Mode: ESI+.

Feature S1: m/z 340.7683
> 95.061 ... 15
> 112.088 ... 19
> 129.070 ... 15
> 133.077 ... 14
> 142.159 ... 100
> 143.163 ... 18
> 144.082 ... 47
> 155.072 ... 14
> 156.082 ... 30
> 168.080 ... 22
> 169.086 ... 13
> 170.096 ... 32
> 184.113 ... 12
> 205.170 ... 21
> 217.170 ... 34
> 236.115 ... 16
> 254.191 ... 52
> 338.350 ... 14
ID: By mass alone: 129.070 C10H9+, 95.061 C5H7N2+. No formula scored well. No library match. RT 411 s.

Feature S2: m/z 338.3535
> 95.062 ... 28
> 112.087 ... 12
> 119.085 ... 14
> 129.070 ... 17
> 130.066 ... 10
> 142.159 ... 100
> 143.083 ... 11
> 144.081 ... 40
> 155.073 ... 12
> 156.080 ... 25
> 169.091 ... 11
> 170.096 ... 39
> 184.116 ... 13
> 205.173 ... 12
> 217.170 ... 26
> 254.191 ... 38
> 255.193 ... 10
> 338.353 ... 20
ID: By mass alone: 142.159 C9H20N+, 129.070 C10H9+, 112.087 C5H10N3+. Formula candidates: C21H44N3+ (score 0.26, explains 42%). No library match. RT 412 s.

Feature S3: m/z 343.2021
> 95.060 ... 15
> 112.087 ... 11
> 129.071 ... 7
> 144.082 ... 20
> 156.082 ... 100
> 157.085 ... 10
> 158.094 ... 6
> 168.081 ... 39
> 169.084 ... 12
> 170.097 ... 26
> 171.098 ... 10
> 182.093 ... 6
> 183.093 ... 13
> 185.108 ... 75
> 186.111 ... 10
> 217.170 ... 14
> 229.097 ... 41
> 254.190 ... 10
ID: C20H27N2O3+; most likely C20H26N2O3 as [M+H]+. No structure assigned. (p = 0.75). RT 414 s.
Peak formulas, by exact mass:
- 254.190 C18H24N+ (C2H3NO3 lost)
- 229.097 C13H13N2O2+
- 217.170 C14H21N2+
- 185.108 C12H13N2+
- 170.097 C12H12N+
- 168.081 C12H10N+
- 156.082 C11H10N+
- 129.071 C10H9+
- 95.060 C5H7N2+

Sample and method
Mass spectrometer: maXis
Preparation in this study: Fatty acids chemically coupled to amines; crude mixtures analysed by LC-MS/MS on a Bruker maXis Q-ToF in positive mode, Kinetex polar C18 column, water/acetonitrile with 0.1% formic acid gradient.
Run type: standard
Material: synthetic N-acyl amide mixture from C20:4 fatty acid
Method: LC-MS/MS positive mode, maXis Q-ToF
Title: Synthetic mixtures of acyl amides
Tags: acyl amides, lipid
Accession: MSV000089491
